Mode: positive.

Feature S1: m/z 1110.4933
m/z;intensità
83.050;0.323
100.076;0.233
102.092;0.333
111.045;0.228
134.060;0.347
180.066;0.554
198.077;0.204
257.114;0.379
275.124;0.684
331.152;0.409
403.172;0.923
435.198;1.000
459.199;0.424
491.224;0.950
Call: Low-mass fragments fit 111.045 C6H7O2+, 102.092 C5H12NO+, 100.076 C5H10NO+, 83.050 C5H7O+. Elutes at 2.4 min.

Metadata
Organism or sample type: Mus musculus
MS platform: Q Exactive
Preparation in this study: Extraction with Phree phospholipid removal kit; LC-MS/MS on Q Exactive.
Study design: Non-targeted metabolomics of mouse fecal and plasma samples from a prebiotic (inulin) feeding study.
Extract: Phree phospholipid removal kit
Treatment: inulin prebiotic
Material: feces
Title: Plasma and Fecal Samples
Keywords: metabolomics, plasma
